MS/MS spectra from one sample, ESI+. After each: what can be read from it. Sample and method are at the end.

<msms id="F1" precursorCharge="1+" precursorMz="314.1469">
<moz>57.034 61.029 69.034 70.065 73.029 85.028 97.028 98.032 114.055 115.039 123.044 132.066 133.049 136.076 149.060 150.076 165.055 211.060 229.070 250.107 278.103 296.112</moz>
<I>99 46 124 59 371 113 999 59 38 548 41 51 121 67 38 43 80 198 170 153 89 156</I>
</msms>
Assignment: By mass alone: 132.066 C5H10NO3+, 115.039 C5H7O3+, 85.028 C4H5O2+, 73.029 C3H5O2+, 70.065 C4H8N+, 69.034 C4H5O+, 57.034 C3H5O+. RT 22 s.

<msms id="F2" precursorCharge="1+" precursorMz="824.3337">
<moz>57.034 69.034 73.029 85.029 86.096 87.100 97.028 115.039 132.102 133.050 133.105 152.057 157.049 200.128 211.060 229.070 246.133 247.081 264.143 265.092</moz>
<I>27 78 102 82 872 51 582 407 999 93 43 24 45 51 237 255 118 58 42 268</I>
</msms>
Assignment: By mass alone: 115.039 C5H7O3+, 86.096 C5H12N+, 85.029 C4H5O2+, 73.029 C3H5O2+, 69.034 C4H5O+. Commonly read as 86.096 (leucine or isoleucine immonium), though other structures fit. RT 26 s.

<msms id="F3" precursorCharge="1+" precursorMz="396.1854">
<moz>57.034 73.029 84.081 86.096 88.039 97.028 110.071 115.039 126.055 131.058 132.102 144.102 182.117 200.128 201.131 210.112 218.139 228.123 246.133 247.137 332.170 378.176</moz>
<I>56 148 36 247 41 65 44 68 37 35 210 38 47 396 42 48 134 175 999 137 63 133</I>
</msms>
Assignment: C16H30NO10+; most likely C16H29NO10 as [M+H]+. No structure assigned. RT 25 s.
Fragment ions: 378.176 C16H28NO9+ loss of H2O | 332.170 C15H26NO7+ loss of CH2O2 + H2O | 246.133 C11H20NO5+ loss of C5H10O5 | 228.123 C11H18NO4+ loss of C5H12O6 | 218.139 C10H20NO4+ loss of C6H10O6 | 210.112 C11H16NO3+ loss of C5H14O7 | 200.128 C10H18NO3+ loss of C6H12O7 | 182.117 C10H16NO2+ | 132.102 C6H14NO2+ | 115.039 C5H7O3+ | 97.028 C5H5O2+ | 88.039 C3H6NO2+ | 86.096 C5H12N+ | 73.029 C3H5O2+ | 57.034 C3H5O+

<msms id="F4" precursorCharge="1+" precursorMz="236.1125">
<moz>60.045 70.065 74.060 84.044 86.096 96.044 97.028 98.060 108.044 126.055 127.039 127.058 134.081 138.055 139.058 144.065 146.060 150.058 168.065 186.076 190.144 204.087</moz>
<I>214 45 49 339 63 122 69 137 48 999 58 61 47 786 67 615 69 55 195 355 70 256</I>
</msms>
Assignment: Likely Methyl 2-acetamido-2-deoxy-glucopyranoside, COC1OC(CO)C(O)C(O)C1NC(C)=O or a close isomer (C9H17NO6, [M+H]+). RT 22 s.
Fragment ions: 204.087 C8H14NO5+ loss of CH4O | 186.076 C8H12NO4+ loss of CH6O2 | 168.065 C8H10NO3+ loss of CH8O3 | 146.060 C9H8NO+ loss of H10O5 | 144.065 C6H10NO3+ loss of C3H8O3 | 138.055 C7H8NO2+ loss of C2H10O4 | 134.081 C5H12NO3+ loss of C4H6O3 | 127.039 C6H7O3+ loss of C3H11NO3 | 126.055 C6H8NO2+ loss of C3H10O4 | 108.044 C6H6NO+ loss of C3H12O5 | 98.060 C5H8NO+ loss of C4H10O5 | 97.028 C5H5O2+ loss of C4H13NO4 | 96.044 C5H6NO+ loss of C4H12O5 | 86.096 C5H12N+ loss of C4H6O6 | 84.044 C4H6NO+ loss of C5H12O5 | 74.060 C3H8NO+ loss of C6H10O5 | 70.065 C4H8N+ loss of C5H10O6 | 60.045 C2H6NO+ loss of C7H12O5
Candidates for C9H17NO6 [M+H]+, with the chance of each: 0.29 Methyl 2-acetamido-2-deoxy-glucopyranoside, COC1OC(CO)C(O)C(O)C1NC(C)=O | 0.04 COC1OC(CO)C(O)C(NC(C)=O)C1O | 0.03 COC1OC(C(O)CO)C(O)C1NC(C)=O | 0.64 something else

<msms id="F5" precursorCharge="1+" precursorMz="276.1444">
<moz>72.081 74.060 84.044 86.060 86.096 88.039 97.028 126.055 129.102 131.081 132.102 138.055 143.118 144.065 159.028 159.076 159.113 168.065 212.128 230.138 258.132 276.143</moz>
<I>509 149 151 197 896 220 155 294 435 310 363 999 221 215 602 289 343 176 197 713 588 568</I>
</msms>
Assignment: Best ion formula, uncertain: C12H22NO6+. This scan alone may not settle the call. RT 24 s.
Fragment ions: 276.143 precursor | 258.132 C12H20NO5+ loss of H2O | 230.138 C11H20NO4+ loss of CH2O2 | 212.128 C11H18NO3+ loss of CH2O2 + H2O | 144.065 C6H10NO3+ loss of C6H12O3 | 138.055 C7H8NO2+ loss of C5H14O4 | 132.102 C6H14NO2+ loss of C6H8O4 | 126.055 C6H8NO2+ loss of C6H14O4 | 97.028 C5H5O2+ loss of C7H17NO4 | 88.039 C3H6NO2+ loss of C9H16O4 | 86.096 C5H12N+ loss of C7H10O6 | 86.060 C4H8NO+ loss of C8H14O5 | 84.044 C4H6NO+ loss of C8H16O5 | 74.060 C3H8NO+ | 72.081 C4H10N+

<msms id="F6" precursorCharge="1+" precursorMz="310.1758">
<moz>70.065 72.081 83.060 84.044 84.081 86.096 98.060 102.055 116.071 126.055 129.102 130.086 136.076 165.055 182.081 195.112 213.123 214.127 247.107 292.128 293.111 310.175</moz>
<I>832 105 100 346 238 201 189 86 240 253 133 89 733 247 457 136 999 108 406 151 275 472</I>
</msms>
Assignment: Likely Pro-Pro-Pro, O=C(O)C1CCCN1C(=O)C1CCCN1C(=O)C1CCCN1 or a close isomer (C15H23N3O4, [M+H]+). Class: Polypeptides. RT 29 s.
Fragment ions: 310.175 precursor | 247.107 C13H15N2O3+ loss of C2H9NO | 213.123 C10H17N2O3+ loss of C5H7NO | 195.112 C10H15N2O2+ loss of C5H9NO2 | 182.081 C9H12NO3+ loss of C6H12N2O | 165.055 C9H9O3+ loss of C6H15N3O | 136.076 C8H10NO+ loss of C7H14N2O3 | 130.086 C6H12NO2+ loss of C9H12N2O2 | 129.102 C6H13N2O+ loss of C9H11NO3 | 126.055 C6H8NO2+ loss of C9H16N2O2 | 116.071 C5H10NO2+ loss of C10H14N2O2 | 102.055 C4H8NO2+ | 98.060 C5H8NO+ | 86.096 C5H12N+ | 84.081 C5H10N+ | 84.044 C4H6NO+ | 83.060 C4H7N2+ | 72.081 C4H10N+ | 70.065 C4H8N+
Candidates for C15H23N3O4 [M+H]+, with the chance of each: 0.70 Pro-Pro-Pro, O=C(O)C1CCCN1C(=O)C1CCCN1C(=O)C1CCCN1 | 0.30 something else

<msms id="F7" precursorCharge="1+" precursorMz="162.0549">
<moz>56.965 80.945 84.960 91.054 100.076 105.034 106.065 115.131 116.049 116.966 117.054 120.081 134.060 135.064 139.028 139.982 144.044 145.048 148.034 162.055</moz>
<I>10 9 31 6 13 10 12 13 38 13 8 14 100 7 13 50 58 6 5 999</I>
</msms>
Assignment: C9H8NO2+; most likely C9H7NO2 as [M+H]+. No structure assigned. RT 31 s.
Fragment ions: 162.055 precursor | 144.044 C9H6NO+ loss of H2O | 134.060 C8H8NO+ loss of CO | 116.049 C8H6N+ loss of CH2O2 | 106.065 C7H8N+ loss of C2O2 | 105.034 C7H5O+ loss of C2H3NO | 91.054 C7H7+ loss of C2HNO2
Candidates for C9H7NO2 [M+H]+, with the chance of each: 0.13 2,4-Quinolinediol, Oc1cc(O)c2ccccc2n1 | 0.04 2,3-dihydroisoquinoline-1,4-dione, O=C1CNC(=O)c2ccccc21 | 0.03 quinoline-2,6-diol, Oc1ccc2nc(O)ccc2c1 | 0.03 1,2-dihydroisoquinoline-3,4-dione, O=C1NCc2ccccc2C1=O | 0.77 something else

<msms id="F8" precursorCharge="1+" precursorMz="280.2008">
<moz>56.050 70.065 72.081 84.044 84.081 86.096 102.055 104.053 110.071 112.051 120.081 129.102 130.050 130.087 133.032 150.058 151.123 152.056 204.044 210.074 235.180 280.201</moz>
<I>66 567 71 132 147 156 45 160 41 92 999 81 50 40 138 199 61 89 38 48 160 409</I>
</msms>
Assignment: Neutral losses: CH3NO to 235.180. By mass alone: 151.123 C9H15N2+, 120.081 C8H10N+, 86.096 C5H12N+, 84.081 C5H10N+, 84.044 C4H6NO+, 72.081 C4H10N+, 70.065 C4H8N+, 56.050 C3H6N+. Commonly read as 120.081 (phenylalanine immonium), 86.096 (leucine or isoleucine immonium), 70.065 (proline immonium), though other structures fit. RT 30 s.

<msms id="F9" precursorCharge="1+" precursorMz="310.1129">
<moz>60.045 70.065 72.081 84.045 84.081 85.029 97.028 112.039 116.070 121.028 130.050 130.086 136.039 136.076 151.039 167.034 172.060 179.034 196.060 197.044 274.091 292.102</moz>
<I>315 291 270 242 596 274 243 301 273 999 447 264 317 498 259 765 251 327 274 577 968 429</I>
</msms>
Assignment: Tentatively N-acetylneuraminate, CC(=O)NC1C(O)CC(O)(C(=O)O)OC1C(O)C(O)CO or a related isomer (C11H19NO9, [M+H]+). RT 20 s.
Fragment ions: 292.102 C11H18NO8+ loss of H2O | 274.091 C11H16NO7+ loss of 2 H2O | 197.044 C9H9O5+ loss of C2H11NO4 | 196.060 C9H10NO4+ loss of C2H10O5 | 179.034 C9H7O4+ loss of C2H13NO5 | 172.060 C7H10NO4+ loss of C4H10O5 | 167.034 C8H7O4+ loss of C3H13NO5 | 151.039 C8H7O3+ loss of C3H13NO6 | 136.076 C8H10NO+ loss of C3H10O8 | 136.039 C7H6NO2+ loss of C4H14O7 | 130.086 C6H12NO2+ loss of C5H8O7 | 130.050 C5H8NO3+ loss of C6H12O6 | 121.028 C7H5O2+ loss of C4H15NO7 | 116.070 C5H10NO2+ loss of C6H10O7 | 112.039 C5H6NO2+ loss of C6H14O7 | 97.028 C5H5O2+ | 85.029 C4H5O2+ | 84.081 C5H10N+ | 84.045 C4H6NO+ | 72.081 C4H10N+ | 70.065 C4H8N+ | 60.045 C2H6NO+
Candidates for C11H19NO9 [M+H]+, with the chance of each: 0.18 N-acetylneuraminate, CC(=O)NC1C(O)CC(O)(C(=O)O)OC1C(O)C(O)CO | 0.16 Aceneuramic acid, CC(=O)NC(C(O)CC(=O)C(=O)O)C(O)C(O)C(O)CO | 0.06 CC(=O)NC1C(C(=O)O)OC(C(O)C(O)CO)C(O)C1O | 0.04 CC(=O)NC(C(O)C(O)CO)C1OC(O)(C(=O)O)CC1O | 0.04 CC(=O)NC1C(O)CC2(OC1C(O)C(O)CO)OC2(O)O | 0.52 something else

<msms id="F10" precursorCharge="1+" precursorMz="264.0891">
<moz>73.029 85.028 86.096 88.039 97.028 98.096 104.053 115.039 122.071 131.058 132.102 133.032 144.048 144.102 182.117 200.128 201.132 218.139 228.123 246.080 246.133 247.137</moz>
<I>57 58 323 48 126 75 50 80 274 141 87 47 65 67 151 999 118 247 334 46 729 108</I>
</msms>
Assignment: By mass alone: 115.039 C5H7O3+, 98.096 C6H12N+, 86.096 C5H12N+, 85.028 C4H5O2+, 73.029 C3H5O2+. Commonly read as 86.096 (leucine or isoleucine immonium), though other structures fit. RT 22 s.

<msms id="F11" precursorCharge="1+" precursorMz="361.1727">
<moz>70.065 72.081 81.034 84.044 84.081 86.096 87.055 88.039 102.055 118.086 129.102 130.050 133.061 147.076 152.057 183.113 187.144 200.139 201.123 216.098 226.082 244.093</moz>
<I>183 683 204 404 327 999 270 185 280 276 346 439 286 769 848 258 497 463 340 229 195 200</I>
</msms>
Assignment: C14H25N4O7+; most likely C14H24N4O7 as [M+H]+. No structure assigned. RT 27 s.
Fragment ions: 244.093 C9H14N3O5+ loss of C5H11NO2 | 226.082 C9H12N3O4+ loss of C5H13NO3 | 216.098 C8H14N3O4+ loss of C6H11NO3 | 201.123 C9H17N2O3+ loss of C5H8N2O4 | 200.139 C9H18N3O2+ loss of C5H7NO5 | 187.144 C9H19N2O2+ loss of C5H6N2O5 | 183.113 C9H15N2O2+ loss of C5H10N2O5 | 147.076 C5H11N2O3+ | 133.061 C4H9N2O3+ | 130.050 C5H8NO3+ | 129.102 C6H13N2O+ | 118.086 C5H12NO2+ | 102.055 C4H8NO2+ | 88.039 C3H6NO2+ | 87.055 C3H7N2O+ | 86.096 C5H12N+ | 84.081 C5H10N+ | 84.044 C4H6NO+ | 81.034 C5H5O+ | 72.081 C4H10N+ | 70.065 C4H8N+
Candidates for C14H24N4O7 [M+H]+, with the chance of each: 0.09 Glu-Val-Asn, CC(C)C(NC(=O)C(N)CCC(=O)O)C(=O)NC(CC(N)=O)C(=O)O | 0.03 Glu-Asn-Val, CC(C)C(NC(=O)C(CC(N)=O)NC(=O)C(N)CCC(=O)O)C(=O)O | 0.88 something else

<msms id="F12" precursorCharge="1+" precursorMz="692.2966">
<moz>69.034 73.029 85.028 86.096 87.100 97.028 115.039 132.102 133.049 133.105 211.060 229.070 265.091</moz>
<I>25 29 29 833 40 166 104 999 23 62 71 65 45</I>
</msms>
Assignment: Tentative formulas, best first: C27H50NO19+, score 0.26. By mass alone: 115.039 C5H7O3+, 86.096 C5H12N+. Commonly read as 86.096 (leucine or isoleucine immonium), though other structures fit. RT 24 s.

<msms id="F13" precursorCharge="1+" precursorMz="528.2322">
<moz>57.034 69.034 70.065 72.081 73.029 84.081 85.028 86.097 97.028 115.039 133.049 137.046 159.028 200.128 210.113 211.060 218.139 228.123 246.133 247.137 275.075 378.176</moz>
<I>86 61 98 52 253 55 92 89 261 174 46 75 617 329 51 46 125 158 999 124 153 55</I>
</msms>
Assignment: Tentative formulas, best first: C20H39N3O11P+, score 0.08. By mass alone: 115.039 C5H7O3+, 86.097 C5H12N+, 85.028 C4H5O2+, 84.081 C5H10N+, 73.029 C3H5O2+, 72.081 C4H10N+, 70.065 C4H8N+, 69.034 C4H5O+, 57.034 C3H5O+. RT 29 s.

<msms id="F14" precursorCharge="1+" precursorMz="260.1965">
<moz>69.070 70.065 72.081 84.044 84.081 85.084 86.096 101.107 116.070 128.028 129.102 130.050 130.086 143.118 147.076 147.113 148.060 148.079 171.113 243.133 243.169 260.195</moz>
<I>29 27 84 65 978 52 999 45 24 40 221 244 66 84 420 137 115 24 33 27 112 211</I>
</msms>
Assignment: Likely H-Lys-Leu-OH, CC(C)CC(NC(=O)C(N)CCCCN)C(=O)O or a close isomer (C12H25N3O3, [M+H]+). RT 22 s.
Fragment ions: 260.195 precursor | 243.169 C12H23N2O3+ loss of NH3 | 147.113 C6H15N2O2+ loss of C6H11NO | 147.076 C5H11N2O3+ loss of C7H15N | 143.118 C7H15N2O+ loss of C5H11NO2 | 130.086 C6H12NO2+ loss of C6H14N2O | 130.050 C5H8NO3+ loss of C7H18N2 | 129.102 C6H13N2O+ loss of C6H13NO2 | 101.107 C5H13N2+ loss of C7H13NO3 | 86.096 C5H12N+ loss of C7H14N2O3 | 84.081 C5H10N+ loss of C7H16N2O3 | 84.044 C4H6NO+ loss of C8H20N2O2 | 72.081 C4H10N+ loss of C8H16N2O3
Candidates for C12H25N3O3 [M+H]+, with the chance of each: 0.09 Lysyl-Isoleucine, CCC(C)C(NC(=O)C(N)CCCCN)C(=O)O | 0.05 isoleucyl-lysine, CCC(C)C(N)C(=O)NC(CCCCN)C(=O)O | 0.05 H-Lys-Leu-OH, CC(C)CC(NC(=O)C(N)CCCCN)C(=O)O | 0.03 6-amino-2-(2-aminohexanoylamino)hexanoic acid, CCCCC(N)C(=O)NC(CCCCN)C(=O)O | 0.78 something else

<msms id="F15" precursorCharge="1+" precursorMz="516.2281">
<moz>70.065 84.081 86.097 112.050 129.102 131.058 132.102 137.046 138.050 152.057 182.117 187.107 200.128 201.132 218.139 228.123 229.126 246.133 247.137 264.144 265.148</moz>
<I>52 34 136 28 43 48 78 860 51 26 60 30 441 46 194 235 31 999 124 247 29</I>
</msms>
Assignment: By mass alone: 86.097 C5H12N+, 70.065 C4H8N+. RT 27 s.

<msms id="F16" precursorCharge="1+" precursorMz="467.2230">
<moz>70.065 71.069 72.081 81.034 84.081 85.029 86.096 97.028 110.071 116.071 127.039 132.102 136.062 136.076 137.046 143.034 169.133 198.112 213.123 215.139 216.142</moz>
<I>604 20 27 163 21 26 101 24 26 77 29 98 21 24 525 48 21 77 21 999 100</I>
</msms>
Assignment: Best ion formula, uncertain: C19H35N2O11+. This ion alone may not settle the call. RT 26 s.
Fragment ions: 215.139 C10H19N2O3+ | 198.112 C10H16NO3+ | 143.034 C6H7O4+ | 132.102 C6H14NO2+ | 116.071 C5H10NO2+ | 86.096 C5H12N+ | 81.034 C5H5O+ | 70.065 C4H8N+

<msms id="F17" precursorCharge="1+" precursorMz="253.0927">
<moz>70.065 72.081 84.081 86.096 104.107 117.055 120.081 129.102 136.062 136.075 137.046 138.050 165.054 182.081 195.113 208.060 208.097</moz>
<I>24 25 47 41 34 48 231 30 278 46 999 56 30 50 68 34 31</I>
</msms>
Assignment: Likely Deoxyinosine, O=c1[nH]cnc2c1ncn2C1CC(O)C(CO)O1 (C10H12N4O4, [M+H]+). Class: Purine nucleosides. RT 28 s.
Fragment ions: 182.081 C9H12NO3+ loss of CHN3O | 137.046 C5H5N4O+ (piece *n1cnc2c(=O)[nH]cnc21) | 136.075 C8H10NO+ loss of C2H3N3O3 | 120.081 C8H10N+ loss of C2H3N3O4 | 117.055 C5H9O3+ (piece *C1CC(O)C(CO)O1) | 84.081 C5H10N+ loss of C5H3N3O4
Candidates for C10H12N4O4 [M+H]+, with the chance of each: 0.73 Deoxyinosine, O=c1[nH]cnc2c1ncn2C1CC(O)C(CO)O1 | 0.27 something else

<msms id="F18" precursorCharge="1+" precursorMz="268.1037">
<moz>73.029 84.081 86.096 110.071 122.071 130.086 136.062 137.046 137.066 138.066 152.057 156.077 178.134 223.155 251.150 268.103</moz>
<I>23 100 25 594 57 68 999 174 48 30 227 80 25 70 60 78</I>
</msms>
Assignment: C10H14N5O4+; most likely C10H13N5O4 as [M+H]+. No structure assigned. This scan alone may not settle the call. RT 19 s.
Fragment ions: 268.103 precursor | 156.077 C6H10N3O2+ loss of C4H4N2O2 | 152.057 C5H6N5O+ loss of C5H8O3 | 137.046 C5H5N4O+ loss of C5H9NO3 | 136.062 C5H6N5+ loss of C5H8O4 | 130.086 C6H12NO2+ loss of C4H2N4O2 | 122.071 C6H8N3+ loss of C4H6N2O4 | 110.071 C5H8N3+ loss of C5H6N2O4 | 84.081 C5H10N+ loss of C5H4N4O4
Candidates for C10H13N5O4 [M+H]+, with the chance of each: 0.32 2'-Deoxyguanosine, N=c1nc(O)c2ncn(C3CC(O)C(CO)O3)c2[nH]1 | 0.68 something else

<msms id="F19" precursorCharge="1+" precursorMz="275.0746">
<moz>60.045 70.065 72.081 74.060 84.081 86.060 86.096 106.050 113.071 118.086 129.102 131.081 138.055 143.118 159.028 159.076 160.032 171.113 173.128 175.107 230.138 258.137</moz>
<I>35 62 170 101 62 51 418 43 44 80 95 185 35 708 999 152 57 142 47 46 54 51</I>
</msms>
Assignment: Likely Deoxyinosine, O=c1[nH]cnc2c1ncn2C1CC(O)C(CO)O1 (C10H12N4O4, [M+Na]+). RT 28 s.

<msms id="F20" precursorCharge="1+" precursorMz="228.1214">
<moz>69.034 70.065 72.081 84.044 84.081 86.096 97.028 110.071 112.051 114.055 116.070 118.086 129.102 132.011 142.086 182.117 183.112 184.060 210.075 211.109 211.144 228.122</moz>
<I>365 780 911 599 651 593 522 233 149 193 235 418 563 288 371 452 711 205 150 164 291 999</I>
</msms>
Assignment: C11H18NO4+; most likely C11H17NO4 as [M+H]+. No structure assigned. RT 27 s.
Fragment ions: 228.122 precursor | 184.060 C8H10NO4+ loss of C3H8 | 182.117 C10H16NO2+ loss of CH2O2 | 142.086 C7H12NO2+ loss of C4H6O2 | 118.086 C5H12NO2+ loss of C6H6O2 | 116.070 C5H10NO2+ loss of C6H8O2 | 114.055 C5H8NO2+ loss of C6H10O2 | 97.028 C5H5O2+ loss of C6H13NO2 | 86.096 C5H12N+ loss of C6H6O4 | 84.081 C5H10N+ loss of C6H8O4 | 84.044 C4H6NO+ loss of C7H12O3 | 72.081 C4H10N+ loss of C7H8O4 | 70.065 C4H8N+ loss of C7H10O4 | 69.034 C4H5O+ loss of C7H13NO3
Candidates for C11H17NO4 [M+H]+, with the chance of each: 0.12 CCC(C)C(NC(=O)C=CC(C)=O)C(=O)O (in silico) | 0.03 CC(=O)C=CC(=O)NC(CC(C)C)C(=O)O (in silico) | 0.85 something else

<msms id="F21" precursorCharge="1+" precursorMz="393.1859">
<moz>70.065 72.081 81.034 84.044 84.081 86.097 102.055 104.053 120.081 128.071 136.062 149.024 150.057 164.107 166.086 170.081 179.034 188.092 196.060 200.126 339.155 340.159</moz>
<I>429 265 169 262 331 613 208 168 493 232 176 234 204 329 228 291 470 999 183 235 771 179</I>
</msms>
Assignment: C16H29N2O9+; most likely C16H28N2O9 as [M+H]+. No structure assigned. RT 31 s.
Fragment ions: 339.155 C16H23N2O6+ loss of 3 H2O | 196.060 C9H10NO4+ loss of C7H19NO5 | 188.092 C8H14NO4+ | 179.034 C9H7O4+ | 170.081 C8H12NO3+ | 166.086 C9H12NO2+ | 164.107 C10H14NO+ | 149.024 C8H5O3+ | 128.071 C6H10NO2+ | 120.081 C8H10N+ | 102.055 C4H8NO2+ | 86.097 C5H12N+ | 84.081 C5H10N+ | 84.044 C4H6NO+ | 81.034 C5H5O+ | 72.081 C4H10N+ | 70.065 C4H8N+

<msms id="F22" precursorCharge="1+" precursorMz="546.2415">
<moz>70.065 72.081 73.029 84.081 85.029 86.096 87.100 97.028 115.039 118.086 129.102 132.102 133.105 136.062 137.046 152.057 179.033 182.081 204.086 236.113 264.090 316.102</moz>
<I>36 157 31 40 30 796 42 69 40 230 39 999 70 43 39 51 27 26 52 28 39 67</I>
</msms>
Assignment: Best ion formula, uncertain: C22H36N5O11+. The call may need more than this one scan. RT 23 s.
Fragment ions: 316.102 C13H18NO8+ | 204.086 C8H14NO5+ | 152.057 C5H6N5O+ | 136.062 C5H6N5+ | 132.102 C6H14NO2+ | 118.086 C5H12NO2+ | 115.039 C5H7O3+ | 97.028 C5H5O2+ | 86.096 C5H12N+ | 72.081 C4H10N+
Candidates for C22H35N5O11 [M+H]+, with the chance of each: 0.14 CC(C)C(NC(=O)C(N)CC(=O)O)C(=O)N1CCCC1C(=O)NC(CO)C(=O)NC(CCC(=O)O)C(=O)O (in silico) | 0.86 something else

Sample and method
Species: Mus musculus
MS platform: Q Exactive
Study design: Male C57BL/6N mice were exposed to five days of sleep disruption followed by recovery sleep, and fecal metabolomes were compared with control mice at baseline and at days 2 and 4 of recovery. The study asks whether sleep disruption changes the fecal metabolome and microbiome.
Material: feces
Strain: C57BL/6N
Method: C18 UHPLC, Q Exactive, positive mode
Data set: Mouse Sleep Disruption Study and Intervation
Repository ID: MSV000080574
